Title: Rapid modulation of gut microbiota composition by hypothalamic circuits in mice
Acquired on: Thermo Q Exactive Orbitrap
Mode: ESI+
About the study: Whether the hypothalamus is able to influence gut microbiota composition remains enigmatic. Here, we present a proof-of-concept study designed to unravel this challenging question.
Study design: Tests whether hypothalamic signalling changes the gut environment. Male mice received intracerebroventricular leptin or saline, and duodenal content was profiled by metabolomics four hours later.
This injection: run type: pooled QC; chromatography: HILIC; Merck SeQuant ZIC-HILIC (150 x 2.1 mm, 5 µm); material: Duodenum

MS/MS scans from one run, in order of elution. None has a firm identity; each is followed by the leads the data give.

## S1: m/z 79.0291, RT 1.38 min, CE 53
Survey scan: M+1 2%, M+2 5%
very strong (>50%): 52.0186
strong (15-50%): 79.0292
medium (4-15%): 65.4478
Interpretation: C4H3N2+; most likely C4H2N2 as [M+H]+. No structure assigned. This scan alone may not settle the call.
Peak assignments: 52.0186 C3H2N+ (HCN lost); 79.0292 precursor

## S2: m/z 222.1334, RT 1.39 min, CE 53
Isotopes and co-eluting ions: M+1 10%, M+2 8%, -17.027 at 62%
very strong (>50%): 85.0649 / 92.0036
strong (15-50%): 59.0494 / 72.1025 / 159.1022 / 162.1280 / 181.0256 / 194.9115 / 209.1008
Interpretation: The ion is C9H20NO5+. This scan alone may not settle the call. Some main peaks are unassigned, so the spectrum may be mixed.

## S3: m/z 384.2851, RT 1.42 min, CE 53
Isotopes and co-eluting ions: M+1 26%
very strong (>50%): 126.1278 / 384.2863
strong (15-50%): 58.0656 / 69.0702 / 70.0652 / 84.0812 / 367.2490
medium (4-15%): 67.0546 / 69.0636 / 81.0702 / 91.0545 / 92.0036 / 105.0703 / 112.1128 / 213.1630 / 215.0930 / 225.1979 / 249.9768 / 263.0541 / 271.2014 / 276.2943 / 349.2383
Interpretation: Candidate ion formulas, none certain: C20H38N3O4+, score 0.62. The first would be C20H37N3O4 as [M+H]+. Assuming C20H38N3O4+: peaks explained: 271.2014 C14H27N2O3+, 126.1278 C8H16N+, 112.1128 C7H14N+, 105.0703 C8H9+, 91.0545 C7H7+, 84.0812 C5H10N+, 81.0702 C6H9+, 70.0652 C4H8N+, 69.0702 C5H9+, 67.0546 C5H7+, 58.0656 C3H8N+. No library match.

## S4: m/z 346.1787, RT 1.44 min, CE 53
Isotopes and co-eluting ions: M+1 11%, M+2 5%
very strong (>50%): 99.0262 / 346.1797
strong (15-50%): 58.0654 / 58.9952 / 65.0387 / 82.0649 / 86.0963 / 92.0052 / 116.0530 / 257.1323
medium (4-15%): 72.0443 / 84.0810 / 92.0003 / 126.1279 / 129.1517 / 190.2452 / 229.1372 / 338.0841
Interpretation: Small ions: 126.1279 C8H16N+, 86.0963 C5H12N+, 84.0810 C5H10N+, 82.0649 C5H8N+, 72.0443 C3H6NO+, 65.0387 C5H5+, 58.0654 C3H8N+. Candidate ion formulas, none certain: C15H28N3O4S+, score 0.15. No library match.

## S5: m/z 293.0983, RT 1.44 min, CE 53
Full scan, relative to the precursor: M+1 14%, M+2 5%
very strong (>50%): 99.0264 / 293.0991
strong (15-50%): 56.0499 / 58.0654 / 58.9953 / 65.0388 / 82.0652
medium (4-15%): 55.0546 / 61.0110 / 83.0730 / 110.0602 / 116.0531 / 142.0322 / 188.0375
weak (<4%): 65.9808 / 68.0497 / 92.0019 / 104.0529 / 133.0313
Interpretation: Ion formula probably C11H21N2O3S2+.
Peak assignments: 55.0546 C4H7+; 56.0499 C3H6N+; 58.0654 C3H8N+; 58.9953 C2H3S+; 61.0110 C2H5S+; 65.0388 C5H5+; 82.0652 C5H8N+; 99.0264 C5H7S+; 110.0602 C6H8NO+; 116.0531 C5H10NS+; 142.0322 C6H8NOS+; 188.0375 C7H10NO3S+; 293.0991 precursor
Possible structures for C11H20N2O3S2 [M+H]+ (probability): CSCCC(NC(=O)C1CSC(C)(C)N1)C(=O)O (in silico), p=16%; not listed, p=84%

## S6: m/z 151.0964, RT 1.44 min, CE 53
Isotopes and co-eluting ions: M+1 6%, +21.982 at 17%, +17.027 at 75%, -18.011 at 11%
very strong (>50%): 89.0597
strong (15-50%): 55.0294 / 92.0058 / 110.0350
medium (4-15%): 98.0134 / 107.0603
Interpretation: Tentatively Triethylene glycol, OCCOCCOCCO or a related isomer (C6H14O4, [M+H]+). Class: Organooxygen compounds.
Peak assignments: 89.0597 C4H9O2+ (C2H6O2 lost)
Possible structures for C6H14O4 [M+H]+ (probability): Triethylene glycol, OCCOCCOCCO, p=37%; 1-[1-(1-hydroxyethoxy)ethoxy]ethanol, CC(O)OC(C)OC(C)O, p=3%; not listed, p=60%

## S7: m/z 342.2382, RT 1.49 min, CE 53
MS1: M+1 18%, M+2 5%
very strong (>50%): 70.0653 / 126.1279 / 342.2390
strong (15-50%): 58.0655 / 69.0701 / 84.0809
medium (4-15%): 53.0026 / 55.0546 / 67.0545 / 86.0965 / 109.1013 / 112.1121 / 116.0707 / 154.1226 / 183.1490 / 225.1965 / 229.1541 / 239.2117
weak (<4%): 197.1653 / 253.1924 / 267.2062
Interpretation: Candidate ion formulas, none certain: C17H32N3O4+, score 0.57. The first would be C17H31N3O4 as [M+H]+. Assuming C17H32N3O4+: main product ions: 267.2062 C15H27N2O2+, 239.2117 C14H27N2O+, 229.1541 C11H21N2O3+, 225.1965 C13H25N2O+, 183.1490 C10H19N2O+, 154.1226 C9H16NO+, 126.1279 C8H16N+, 116.0707 C5H10NO2+, 112.1121 C7H14N+, 109.1013 C8H13+, 86.0965 C5H12N+, 84.0809 C5H10N+, 70.0653 C4H8N+, 69.0701 C5H9+, 67.0545 C5H7+, 58.0655 C3H8N+, 55.0546 C4H7+, 53.0026 C3HO+. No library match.

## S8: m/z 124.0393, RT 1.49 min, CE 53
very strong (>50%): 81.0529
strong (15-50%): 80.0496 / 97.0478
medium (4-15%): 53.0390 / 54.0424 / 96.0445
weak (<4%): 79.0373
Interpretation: The ion is C6H6NO2+. The spectrum may be mixed.
